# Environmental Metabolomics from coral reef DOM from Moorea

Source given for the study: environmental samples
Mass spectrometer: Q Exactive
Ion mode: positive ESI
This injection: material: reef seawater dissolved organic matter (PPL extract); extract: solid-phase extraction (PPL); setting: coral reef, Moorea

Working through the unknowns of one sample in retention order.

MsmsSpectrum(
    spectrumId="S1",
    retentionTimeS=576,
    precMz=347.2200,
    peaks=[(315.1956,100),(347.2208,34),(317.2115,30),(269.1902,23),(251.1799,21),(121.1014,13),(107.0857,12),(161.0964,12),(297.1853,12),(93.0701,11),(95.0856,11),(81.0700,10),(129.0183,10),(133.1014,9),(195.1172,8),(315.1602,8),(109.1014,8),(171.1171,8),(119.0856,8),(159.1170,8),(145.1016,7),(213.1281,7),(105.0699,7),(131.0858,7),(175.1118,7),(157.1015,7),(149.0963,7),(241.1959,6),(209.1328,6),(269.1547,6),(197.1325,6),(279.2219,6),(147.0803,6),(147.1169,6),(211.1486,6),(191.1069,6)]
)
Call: By mass alone: 171.1171 C13H15+, 159.1170 C12H15+, 157.1015 C12H13+, 149.0963 C10H13O+, 147.1169 C11H15+, 145.1016 C11H13+, 133.1014 C10H13+, 131.0858 C10H11+, 129.0183 C5H5O4+, 121.1014 C9H13+, 119.0856 C9H11+, 109.1014 C8H13+, 107.0857 C8H11+, 105.0699 C8H9+, 95.0856 C7H11+, 93.0701 C7H9+, 81.0700 C6H9+. Formula: undetermined. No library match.

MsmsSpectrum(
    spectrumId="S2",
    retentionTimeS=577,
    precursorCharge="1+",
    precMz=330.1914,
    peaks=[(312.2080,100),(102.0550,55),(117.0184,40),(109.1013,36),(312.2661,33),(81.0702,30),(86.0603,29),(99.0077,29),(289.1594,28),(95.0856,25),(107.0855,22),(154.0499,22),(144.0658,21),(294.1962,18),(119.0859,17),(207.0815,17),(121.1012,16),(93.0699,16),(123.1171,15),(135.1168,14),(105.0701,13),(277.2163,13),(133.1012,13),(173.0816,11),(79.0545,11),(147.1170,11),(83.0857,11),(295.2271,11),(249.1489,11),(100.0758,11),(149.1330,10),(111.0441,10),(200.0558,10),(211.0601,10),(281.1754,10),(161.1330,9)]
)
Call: Best ion formula, uncertain: C16H28NO6+. (p = 0.65).
Peaks: 79.0545 C6H7+; 81.0702 C6H9+; 83.0857 C6H11+; 86.0603 C4H8NO+; 93.0699 C7H9+; 95.0856 C7H11+; 99.0077 C4H3O3+; 100.0758 C5H10NO+; 102.0550 C4H8NO2+; 105.0701 C8H9+; 107.0855 C8H11+; 109.1013 C8H13+; 111.0441 C6H7O2+; 117.0184 C4H5O4+; 119.0859 C9H11+; 121.1012 C9H13+; 123.1171 C9H15+; 133.1012 C10H13+; 135.1168 C10H15+; 144.0658 C6H10NO3+; 147.1170 C11H15+; 149.1330 C11H17+; 154.0499 C7H8NO3+; 161.1330 C12H17+; 173.0816 C8H13O4+; 200.0558 C8H10NO5+; 249.1489 C15H21O3+ (CH7NO3 lost)

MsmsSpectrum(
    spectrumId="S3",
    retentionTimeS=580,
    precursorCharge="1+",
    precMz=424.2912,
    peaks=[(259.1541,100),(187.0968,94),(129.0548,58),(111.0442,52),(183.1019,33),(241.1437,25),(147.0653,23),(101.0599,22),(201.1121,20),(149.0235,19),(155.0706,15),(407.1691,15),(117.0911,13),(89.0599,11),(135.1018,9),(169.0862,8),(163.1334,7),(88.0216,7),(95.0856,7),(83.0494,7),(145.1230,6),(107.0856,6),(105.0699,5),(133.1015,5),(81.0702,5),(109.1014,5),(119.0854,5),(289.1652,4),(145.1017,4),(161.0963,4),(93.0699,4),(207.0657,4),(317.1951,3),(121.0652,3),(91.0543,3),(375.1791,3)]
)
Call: By mass alone: 169.0862 C9H13O3+, 163.1334 C8H19O3+, 155.0706 C8H11O3+, 147.0653 C6H11O4+, 145.1230 C8H17O2+, 135.1018 C6H15O3+, 133.1015 C10H13+, 129.0548 C6H9O3+, 117.0911 C6H13O2+, 111.0442 C6H7O2+, 109.1014 C8H13+, 107.0856 C8H11+, 105.0699 C8H9+, 101.0599 C5H9O2+, 95.0856 C7H11+, 89.0599 C4H9O2+, 83.0494 C5H7O+, 81.0702 C6H9+. Tentative formulas, best first: C20H42NO8+ 0.32. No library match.

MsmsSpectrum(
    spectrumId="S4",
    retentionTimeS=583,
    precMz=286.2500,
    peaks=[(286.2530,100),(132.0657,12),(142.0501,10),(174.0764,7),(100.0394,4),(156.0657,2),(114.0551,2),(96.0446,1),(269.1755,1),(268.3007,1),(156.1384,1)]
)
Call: By mass alone: 114.0551 C5H8NO2+, 100.0394 C4H6NO2+. Formula: undetermined. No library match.

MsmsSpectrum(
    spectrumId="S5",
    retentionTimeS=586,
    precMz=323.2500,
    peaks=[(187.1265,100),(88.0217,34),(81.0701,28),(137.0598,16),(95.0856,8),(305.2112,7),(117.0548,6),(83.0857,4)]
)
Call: By mass alone: 117.0548 C5H9O3+, 95.0856 C7H11+, 81.0701 C6H9+. Formula: undetermined. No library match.

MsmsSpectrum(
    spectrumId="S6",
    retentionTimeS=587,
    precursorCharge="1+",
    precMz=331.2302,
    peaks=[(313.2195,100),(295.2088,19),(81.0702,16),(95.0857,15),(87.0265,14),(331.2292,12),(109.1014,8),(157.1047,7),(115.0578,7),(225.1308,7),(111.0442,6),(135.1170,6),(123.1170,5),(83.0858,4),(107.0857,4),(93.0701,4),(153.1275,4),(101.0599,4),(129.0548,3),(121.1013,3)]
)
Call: C18H35O3S+; most likely C18H34O3S as [M+H]+. No structure assigned. (p = 0.80).
Chance of each structure for C18H34O3S [M+H]+: O=C(O)CCCCCCCC1CCC(CCCCCCO)S1 (in silico) 7%; 8-[3-[(2R)-2-hydroxyoctyl]thiiran-2-yl]octanoic acid, CCCCCCC(O)CC1SC1CCCCCCCC(=O)O 4%; other 89%
Peaks: 81.0702 C6H9+; 83.0858 C6H11+; 87.0265 C4H7S+; 93.0701 C7H9+; 95.0857 C7H11+; 107.0857 C8H11+; 109.1014 C8H13+; 111.0442 C6H7O2+; 115.0578 C6H11S+; 123.1170 C9H15+; 135.1170 C10H15+; 157.1047 C9H17S+; 295.2088 C18H31OS+ (2 H2O lost); 313.2195 C18H33O2S+ (H2O lost); 331.2292 precursor

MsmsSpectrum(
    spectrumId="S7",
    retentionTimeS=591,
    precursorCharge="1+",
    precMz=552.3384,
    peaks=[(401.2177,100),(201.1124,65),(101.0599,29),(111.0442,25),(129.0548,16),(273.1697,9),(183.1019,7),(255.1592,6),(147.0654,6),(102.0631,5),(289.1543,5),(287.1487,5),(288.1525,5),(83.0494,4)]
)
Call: C26H50NO11+; most likely C26H46O11 as [M+NH4]+. No structure assigned. (p = 0.87).
Peaks: 83.0494 C5H7O+; 101.0599 C5H9O2+; 111.0442 C6H7O2+; 129.0548 C6H9O3+; 147.0654 C6H11O4+; 183.1019 C10H15O3+; 201.1124 C10H17O4+; 255.1592 C14H23O4+; 273.1697 C14H25O5+; 287.1487 C14H23O6+

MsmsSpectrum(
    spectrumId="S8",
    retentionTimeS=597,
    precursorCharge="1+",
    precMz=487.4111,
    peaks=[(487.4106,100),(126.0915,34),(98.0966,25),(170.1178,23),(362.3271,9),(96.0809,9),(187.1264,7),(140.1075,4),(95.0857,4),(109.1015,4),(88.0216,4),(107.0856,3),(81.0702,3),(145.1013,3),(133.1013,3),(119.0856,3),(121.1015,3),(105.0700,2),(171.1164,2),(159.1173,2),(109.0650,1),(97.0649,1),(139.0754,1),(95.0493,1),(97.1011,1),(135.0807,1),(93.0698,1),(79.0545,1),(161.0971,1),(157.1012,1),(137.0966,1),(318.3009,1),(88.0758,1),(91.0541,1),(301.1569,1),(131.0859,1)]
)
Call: Best ion formula, uncertain: C27H55N2O5+. (p = 0.56).
Peaks: 81.0702 C6H9+; 95.0857 C7H11+; 96.0809 C6H10N+; 98.0966 C6H12N+; 105.0700 C8H9+; 107.0856 C8H11+; 109.1015 C8H13+; 119.0856 C9H11+; 121.1015 C9H13+; 126.0915 C7H12NO+; 133.1013 C10H13+; 140.1075 C8H14NO+; 145.1013 C11H13+; 159.1173 C12H15+; 170.1178 C9H16NO2+; 171.1164 C13H15+; 362.3271 C20H44NO4+; 487.4106 precursor

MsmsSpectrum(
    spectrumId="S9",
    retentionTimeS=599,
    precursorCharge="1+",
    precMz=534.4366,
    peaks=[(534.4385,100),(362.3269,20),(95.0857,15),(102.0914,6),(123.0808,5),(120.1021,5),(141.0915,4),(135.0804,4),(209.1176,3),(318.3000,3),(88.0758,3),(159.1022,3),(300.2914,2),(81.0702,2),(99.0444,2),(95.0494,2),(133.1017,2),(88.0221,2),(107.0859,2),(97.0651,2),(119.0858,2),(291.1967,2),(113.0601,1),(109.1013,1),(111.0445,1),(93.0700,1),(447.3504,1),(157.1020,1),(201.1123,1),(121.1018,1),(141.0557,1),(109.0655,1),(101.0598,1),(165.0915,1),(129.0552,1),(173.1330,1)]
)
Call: Best ion formula, uncertain: C29H60NO7+. Another ion of the same compound would help confirm this. (p = 0.63).
Peaks: 81.0702 C6H9+; 88.0758 C4H10NO+; 93.0700 C7H9+; 95.0494 C6H7O+; 95.0857 C7H11+; 97.0651 C6H9O+; 99.0444 C5H7O2+; 101.0598 C5H9O2+; 102.0914 C5H12NO+; 107.0859 C8H11+; 109.0655 C7H9O+; 109.1013 C8H13+; 111.0445 C6H7O2+; 113.0601 C6H9O2+; 119.0858 C9H11+; 120.1021 C5H14NO2+; 121.1018 C9H13+; 123.0808 C8H11O+; 133.1017 C10H13+; 135.0804 C9H11O+; 141.0557 C7H9O3+; 141.0915 C8H13O2+; 157.1020 C12H13+; 159.1022 C8H15O3+; 165.0915 C10H13O2+; 201.1123 C10H17O4+; 209.1176 C12H17O3+; 291.1967 C18H27O3+; 318.3000 C18H40NO3+; 362.3269 C20H44NO4+; 534.4385 precursor

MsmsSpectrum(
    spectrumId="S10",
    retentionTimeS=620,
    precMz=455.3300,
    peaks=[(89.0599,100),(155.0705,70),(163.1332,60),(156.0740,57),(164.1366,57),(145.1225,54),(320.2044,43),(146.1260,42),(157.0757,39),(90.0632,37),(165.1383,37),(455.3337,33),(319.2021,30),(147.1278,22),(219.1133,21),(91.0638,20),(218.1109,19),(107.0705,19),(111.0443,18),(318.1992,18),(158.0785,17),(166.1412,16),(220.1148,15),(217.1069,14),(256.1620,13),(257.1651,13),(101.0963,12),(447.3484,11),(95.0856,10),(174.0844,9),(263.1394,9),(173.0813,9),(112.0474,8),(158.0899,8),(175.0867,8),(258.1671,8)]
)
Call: By mass alone: 173.0813 C8H13O4+, 165.1383 C10H17N2+, 163.1332 C8H19O3+, 155.0705 C8H11O3+, 145.1225 C8H17O2+, 111.0443 C6H7O2+, 107.0705 C4H11O3+, 101.0963 C6H13O+, 95.0856 C7H11+, 89.0599 C4H9O2+. Often a marker: 89.0599 (polyethylene glycol unit); isomers are possible. Formula: undetermined. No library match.

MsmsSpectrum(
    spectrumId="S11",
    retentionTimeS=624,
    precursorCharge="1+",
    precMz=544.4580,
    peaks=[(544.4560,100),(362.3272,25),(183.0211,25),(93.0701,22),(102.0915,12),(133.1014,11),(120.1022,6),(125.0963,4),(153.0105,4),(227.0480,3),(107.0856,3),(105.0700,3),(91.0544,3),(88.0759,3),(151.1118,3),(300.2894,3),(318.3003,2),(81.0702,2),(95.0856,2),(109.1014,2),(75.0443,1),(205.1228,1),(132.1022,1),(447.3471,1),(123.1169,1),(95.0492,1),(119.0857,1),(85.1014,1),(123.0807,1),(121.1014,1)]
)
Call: Best ion formula, uncertain: C31H62NO6+. (p = 0.71).
Peaks: 75.0443 C3H7O2+; 81.0702 C6H9+; 85.1014 C6H13+; 88.0759 C4H10NO+; 91.0544 C7H7+; 93.0701 C7H9+; 95.0492 C6H7O+; 95.0856 C7H11+; 102.0915 C5H12NO+; 105.0700 C8H9+; 107.0856 C8H11+; 109.1014 C8H13+; 119.0857 C9H11+; 120.1022 C5H14NO2+; 123.1169 C9H15+; 125.0963 C8H13O+; 132.1022 C6H14NO2+; 133.1014 C10H13+; 151.1118 C10H15O+; 205.1228 C13H17O2+; 300.2894 C18H38NO2+; 318.3003 C18H40NO3+; 362.3272 C20H44NO4+; 544.4560 precursor

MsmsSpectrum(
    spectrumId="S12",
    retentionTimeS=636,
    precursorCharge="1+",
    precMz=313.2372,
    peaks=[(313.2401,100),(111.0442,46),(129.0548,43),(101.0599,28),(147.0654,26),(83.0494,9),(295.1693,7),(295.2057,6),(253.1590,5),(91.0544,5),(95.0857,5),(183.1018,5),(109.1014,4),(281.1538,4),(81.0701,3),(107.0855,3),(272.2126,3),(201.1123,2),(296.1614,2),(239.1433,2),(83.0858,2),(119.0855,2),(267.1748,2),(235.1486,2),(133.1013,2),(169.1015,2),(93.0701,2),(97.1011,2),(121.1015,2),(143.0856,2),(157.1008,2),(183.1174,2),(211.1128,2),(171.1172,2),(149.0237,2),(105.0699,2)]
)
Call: By mass alone: 147.0654 C6H11O4+, 129.0548 C6H9O3+, 111.0442 C6H7O2+, 109.1014 C8H13+, 107.0855 C8H11+, 101.0599 C5H9O2+, 95.0857 C7H11+, 91.0544 C7H7+, 83.0494 C5H7O+, 81.0701 C6H9+. Tentative formulas, best first: C18H33O4+ 0.34. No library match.

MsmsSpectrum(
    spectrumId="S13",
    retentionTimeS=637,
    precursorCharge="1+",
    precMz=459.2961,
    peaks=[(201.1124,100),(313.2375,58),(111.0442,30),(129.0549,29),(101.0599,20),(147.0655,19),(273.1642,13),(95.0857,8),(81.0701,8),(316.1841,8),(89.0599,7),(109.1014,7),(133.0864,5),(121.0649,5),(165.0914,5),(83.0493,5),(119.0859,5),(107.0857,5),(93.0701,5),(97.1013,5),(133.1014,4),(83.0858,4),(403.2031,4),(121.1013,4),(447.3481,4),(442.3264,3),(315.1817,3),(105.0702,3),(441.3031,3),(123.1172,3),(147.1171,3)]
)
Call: C24H43O8+; most likely C24H42O8 as [M+H]+. No structure assigned. (p = 0.84).
Peaks: 81.0701 C6H9+; 83.0493 C5H7O+; 83.0858 C6H11+; 89.0599 C4H9O2+; 93.0701 C7H9+; 95.0857 C7H11+; 97.1013 C7H13+; 101.0599 C5H9O2+; 107.0857 C8H11+; 109.1014 C8H13+; 111.0442 C6H7O2+; 119.0859 C9H11+; 121.0649 C8H9O+; 129.0549 C6H9O3+; 133.0864 C6H13O3+; 133.1014 C10H13+; 147.0655 C6H11O4+; 165.0914 C10H13O2+; 201.1124 C10H17O4+; 313.2375 C18H33O4+

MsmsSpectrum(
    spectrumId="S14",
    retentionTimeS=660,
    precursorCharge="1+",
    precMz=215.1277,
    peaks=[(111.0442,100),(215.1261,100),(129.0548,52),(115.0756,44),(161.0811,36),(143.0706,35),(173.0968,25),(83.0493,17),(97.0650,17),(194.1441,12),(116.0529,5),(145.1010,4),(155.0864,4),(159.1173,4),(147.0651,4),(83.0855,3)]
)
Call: Tentative formulas, best first: C11H19O4+ 0.76. If right, neutral C11H18O4, [M+H]+. Under C11H19O4+: peaks explained: 161.0811 C7H13O4+, 143.0706 C7H11O3+, 129.0548 C6H9O3+, 115.0756 C6H11O2+, 111.0442 C6H7O2+, 97.0650 C6H9O+, 83.0493 C5H7O+. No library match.

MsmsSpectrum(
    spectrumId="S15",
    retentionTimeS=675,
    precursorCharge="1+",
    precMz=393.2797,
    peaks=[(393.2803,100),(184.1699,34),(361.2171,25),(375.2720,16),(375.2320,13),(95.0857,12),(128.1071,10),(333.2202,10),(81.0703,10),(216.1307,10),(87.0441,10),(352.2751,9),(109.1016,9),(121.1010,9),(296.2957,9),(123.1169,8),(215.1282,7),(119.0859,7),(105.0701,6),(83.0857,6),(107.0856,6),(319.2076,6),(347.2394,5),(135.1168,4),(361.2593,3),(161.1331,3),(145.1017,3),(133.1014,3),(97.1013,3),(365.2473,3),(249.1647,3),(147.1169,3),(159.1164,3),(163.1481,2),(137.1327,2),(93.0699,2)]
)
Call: By mass alone: 163.1481 C12H19+, 161.1331 C12H17+, 147.1169 C11H15+, 145.1017 C11H13+, 137.1327 C10H17+, 135.1168 C10H15+, 133.1014 C10H13+, 128.1071 C7H14NO+, 123.1169 C9H15+, 121.1010 C9H13+, 119.0859 C9H11+, 109.1016 C8H13+, 107.0856 C8H11+, 105.0701 C8H9+, 97.1013 C7H13+, 95.0857 C7H11+, 93.0699 C7H9+, 87.0441 C4H7O2+, 83.0857 C6H11+, 81.0703 C6H9+. Formula: undetermined. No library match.

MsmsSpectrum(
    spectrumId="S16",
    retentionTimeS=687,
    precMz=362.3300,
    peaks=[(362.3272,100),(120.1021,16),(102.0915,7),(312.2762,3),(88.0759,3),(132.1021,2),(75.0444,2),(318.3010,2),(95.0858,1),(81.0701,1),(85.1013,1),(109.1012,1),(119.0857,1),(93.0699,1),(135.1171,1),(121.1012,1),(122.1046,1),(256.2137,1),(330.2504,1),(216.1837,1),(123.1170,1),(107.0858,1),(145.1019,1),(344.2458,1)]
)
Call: Best ion formula, uncertain: C20H44NO4+. (p = 0.79).
Peaks: 75.0444 C3H7O2+; 81.0701 C6H9+; 85.1013 C6H13+; 88.0759 C4H10NO+; 95.0858 C7H11+; 102.0915 C5H12NO+; 109.1012 C8H13+; 119.0857 C9H11+; 120.1021 C5H14NO2+; 132.1021 C6H14NO2+; 318.3010 C18H40NO3+ (C2H4O lost); 362.3272 precursor
